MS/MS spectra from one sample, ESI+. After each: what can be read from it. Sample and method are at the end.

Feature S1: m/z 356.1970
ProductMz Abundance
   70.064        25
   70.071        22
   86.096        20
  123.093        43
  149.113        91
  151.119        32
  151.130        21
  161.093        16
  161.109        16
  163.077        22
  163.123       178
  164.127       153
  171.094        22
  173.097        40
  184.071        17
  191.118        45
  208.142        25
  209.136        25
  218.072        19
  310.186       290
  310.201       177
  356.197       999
Low-mass fragments fit 164.127 C7H18NO3+, 86.096 C5H12N+, 70.064 C4H8N+. Retention time: 723 s.

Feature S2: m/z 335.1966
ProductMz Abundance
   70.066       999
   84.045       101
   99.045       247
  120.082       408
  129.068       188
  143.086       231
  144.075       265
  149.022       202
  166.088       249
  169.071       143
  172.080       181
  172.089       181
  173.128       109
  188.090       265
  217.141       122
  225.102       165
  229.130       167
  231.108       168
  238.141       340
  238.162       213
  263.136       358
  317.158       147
Tentative composition C18H27N2O4+. Retention time: 725 s.

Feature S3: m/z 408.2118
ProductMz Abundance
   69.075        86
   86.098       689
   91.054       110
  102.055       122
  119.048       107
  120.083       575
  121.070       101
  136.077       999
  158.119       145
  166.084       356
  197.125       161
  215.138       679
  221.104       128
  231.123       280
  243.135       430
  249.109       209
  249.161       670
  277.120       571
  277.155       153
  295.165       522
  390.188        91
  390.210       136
Ion C20H30N3O6+, likely [M+H]+ of C20H29N3O6; structure open. Likely class: Polypeptides. Retention time: 718 s.
Possible structures for C20H29N3O6 [M+H]+ (probability): Glu-Leu-Phe, CC(C)CC(NC(=O)C(N)CCC(=O)O)C(=O)NC(Cc1ccccc1)C(=O)O, p=0.08; Glu-Ile-Phe, CCC(C)C(NC(=O)C(N)CCC(=O)O)C(=O)NC(Cc1ccccc1)C(=O)O, p=0.03; not listed, p=0.89
Annotated peaks: 91.054 C7H7+; 102.055 C4H8NO2+; 119.048 C8H7O+; 136.077 C8H10NO+; 158.119 C8H16NO2+; 215.138 C10H19N2O3+; 221.104 C9H17O6+; 231.123 C11H19O5+; 243.135 C11H19N2O4+; 249.109 C9H17N2O6+; 249.161 C14H21N2O2+; 277.120 C14H17N2O4+; 277.155 C15H21N2O3+; 295.165 C15H23N2O4+

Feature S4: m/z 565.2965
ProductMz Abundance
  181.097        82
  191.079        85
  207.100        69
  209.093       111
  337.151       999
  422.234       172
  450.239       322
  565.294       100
Ion C26H41N6O8+, likely [M+H]+ of C26H40N6O8; structure open. Retention time: 718 s.
Possible structures for C26H40N6O8 [M+H]+ (probability): CCC(C)C(NC(=O)C(CCC(N)=O)NC(=O)C1CCCN1C(=O)C1CCC(=O)N1)C(=O)N1CCCC1C(=O)O (in silico), p=0.13; CC(C)CC(NC(=O)C(CCC(N)=O)NC(=O)C1CCCN1C(=O)C1CCC(=O)N1)C(=O)N1CCCC1C(=O)O (in silico), p=0.04; not listed, p=0.83
Annotated peaks: 181.097 C9H13N2O2+; 207.100 C8H11N6O+; 209.093 C10H13N2O3+; 337.151 C15H21N4O5+; 422.234 C24H30N4O3+•; 565.294 C26H41N6O8+ precursor

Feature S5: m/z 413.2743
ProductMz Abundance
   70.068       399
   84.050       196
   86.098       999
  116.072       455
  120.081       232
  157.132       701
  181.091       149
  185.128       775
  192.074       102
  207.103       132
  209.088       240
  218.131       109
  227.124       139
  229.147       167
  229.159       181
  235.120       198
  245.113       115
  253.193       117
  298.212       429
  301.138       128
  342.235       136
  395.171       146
Low-mass fragments fit 120.081 C8H10N+, 86.098 C5H12N+. Often a marker: 120.081 (phenylalanine immonium), 86.098 (leucine or isoleucine immonium); isomers are possible. Retention time: 714 s.

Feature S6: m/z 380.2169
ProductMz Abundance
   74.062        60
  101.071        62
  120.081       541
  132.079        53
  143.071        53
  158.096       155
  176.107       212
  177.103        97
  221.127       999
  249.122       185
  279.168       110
Tentatively Thr-Phe-Leu, CC(C)CC(NC(=O)C(Cc1ccccc1)NC(=O)C(N)C(C)O)C(=O)O or a related isomer (C19H29N3O5, [M+H]+). Likely class: Polypeptides. Retention time: 718 s.
Possible structures for C19H29N3O5 [M+H]+ (probability): Thr-Phe-Leu, CC(C)CC(NC(=O)C(Cc1ccccc1)NC(=O)C(N)C(C)O)C(=O)O, p=0.22; Thr-Phe-Ile, CCC(C)C(NC(=O)C(Cc1ccccc1)NC(=O)C(N)C(C)O)C(=O)O, p=0.09; not listed, p=0.69
Annotated peaks: 101.071 C4H9N2O+; 120.081 C8H10N+; 143.071 C7H11O3+; 158.096 C11H12N+; 176.107 C11H14NO+; 177.103 C10H13N2O+; 221.127 C12H17N2O2+; 249.122 C13H17N2O3+

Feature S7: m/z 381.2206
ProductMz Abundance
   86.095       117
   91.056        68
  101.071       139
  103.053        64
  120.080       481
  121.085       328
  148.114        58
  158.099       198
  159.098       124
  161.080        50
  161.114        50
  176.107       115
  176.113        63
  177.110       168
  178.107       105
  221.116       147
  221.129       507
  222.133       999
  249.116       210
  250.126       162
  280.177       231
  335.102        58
Ion C19H30N3O5+, likely [M+H]+ of C19H29N3O5; structure open. The selected precursor is its M+1 isotope peak. Retention time: 720 s.

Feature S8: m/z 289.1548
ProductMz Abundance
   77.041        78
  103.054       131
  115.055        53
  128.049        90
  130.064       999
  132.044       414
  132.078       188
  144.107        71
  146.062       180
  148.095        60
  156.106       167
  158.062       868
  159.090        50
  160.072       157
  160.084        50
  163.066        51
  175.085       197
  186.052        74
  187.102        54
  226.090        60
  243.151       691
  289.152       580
Low-mass fragments fit 115.055 C9H7+, 103.054 C8H7+. Retention time: 725 s.

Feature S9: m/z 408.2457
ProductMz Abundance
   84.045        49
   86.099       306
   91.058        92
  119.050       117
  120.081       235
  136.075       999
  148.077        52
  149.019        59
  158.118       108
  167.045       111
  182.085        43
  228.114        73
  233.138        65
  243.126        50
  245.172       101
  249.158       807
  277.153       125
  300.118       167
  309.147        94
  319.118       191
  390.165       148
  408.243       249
Tentative composition C21H34N3O5+. This spectrum alone may not be enough to confirm it. Retention time: 723 s.
Possible structures for C21H33N3O5 [M+H]+ (probability): Leu-Leu-Tyr, CC(C)CC(N)C(=O)NC(CC(C)C)C(=O)NC(Cc1ccc(O)cc1)C(=O)O, p=0.08; Ile-Leu-Tyr, CCC(C)C(N)C(=O)NC(CC(C)C)C(=O)NC(Cc1ccc(O)cc1)C(=O)O, p=0.05; Leu-Ile-Tyr, CCC(C)C(NC(=O)C(N)CC(C)C)C(=O)NC(Cc1ccc(O)cc1)C(=O)O, p=0.03; not listed, p=0.84
Annotated peaks: 84.045 C4H6NO+; 119.050 C8H7O+; 120.081 C8H10N+; 136.075 C8H10NO+; 149.019 C3H5N2O5+; 158.118 C8H16NO2+; 167.045 C7H7N2O3+; 233.138 C11H21O5+; 249.158 C14H21N2O2+; 277.153 C15H21N2O3+

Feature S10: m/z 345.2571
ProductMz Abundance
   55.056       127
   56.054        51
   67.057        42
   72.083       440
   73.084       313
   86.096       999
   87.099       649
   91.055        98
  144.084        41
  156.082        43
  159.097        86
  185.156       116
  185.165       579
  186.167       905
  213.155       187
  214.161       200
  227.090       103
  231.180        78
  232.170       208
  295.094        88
Composition C17H34N3O4+; not identified further. The selected precursor is its M+1 isotope peak. Retention time: 717 s.

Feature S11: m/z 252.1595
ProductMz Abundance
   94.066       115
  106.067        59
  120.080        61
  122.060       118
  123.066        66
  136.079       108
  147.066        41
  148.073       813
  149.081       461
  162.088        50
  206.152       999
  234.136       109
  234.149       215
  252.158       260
Neutral losses: H2O to 234.149. Low-mass fragments fit 94.066 C6H8N+. Retention time: 723 s.

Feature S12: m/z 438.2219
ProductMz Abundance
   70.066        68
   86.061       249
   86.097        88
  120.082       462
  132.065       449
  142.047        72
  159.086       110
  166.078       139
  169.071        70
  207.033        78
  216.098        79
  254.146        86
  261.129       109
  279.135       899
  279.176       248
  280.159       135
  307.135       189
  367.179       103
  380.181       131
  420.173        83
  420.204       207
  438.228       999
Low-mass fragments fit 132.065 C5H10NO3+, 86.097 C5H12N+, 70.066 C4H8N+. Retention time: 725 s.

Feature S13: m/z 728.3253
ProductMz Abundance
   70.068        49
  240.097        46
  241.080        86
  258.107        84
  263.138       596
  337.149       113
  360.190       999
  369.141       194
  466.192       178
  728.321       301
Ion C34H46N7O11+, likely [M+H]+ of C34H45N7O11; structure open. Retention time: 714 s.
Annotated peaks: 240.097 C10H14N3O4+; 263.138 C14H19N2O3+; 728.321 C34H46N7O11+ precursor

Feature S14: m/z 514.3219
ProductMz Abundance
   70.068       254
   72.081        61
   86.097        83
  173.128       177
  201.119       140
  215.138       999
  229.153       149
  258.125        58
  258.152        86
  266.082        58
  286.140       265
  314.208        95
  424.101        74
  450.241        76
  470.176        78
Tentative composition C24H44N5O7+. Retention time: 723 s.
Annotated peaks: 72.081 C4H10N+; 86.097 C5H12N+; 173.128 C8H17N2O2+; 266.082 C16H12NO3+; 286.140 C12H20N3O5+; 314.208 C15H28N3O4+

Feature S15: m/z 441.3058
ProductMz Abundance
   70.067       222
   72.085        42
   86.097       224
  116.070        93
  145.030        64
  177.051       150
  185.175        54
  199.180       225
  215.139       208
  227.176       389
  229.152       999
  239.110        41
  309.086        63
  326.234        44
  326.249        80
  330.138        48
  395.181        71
Ion C22H41N4O5+, likely [M+H]+ of C22H40N4O5; structure open. Retention time: 724 s.

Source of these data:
Source given for the study: vinegar
MS platform: Agilent 5977B,  TripleTOF5600
Material: commercial vinegar
Data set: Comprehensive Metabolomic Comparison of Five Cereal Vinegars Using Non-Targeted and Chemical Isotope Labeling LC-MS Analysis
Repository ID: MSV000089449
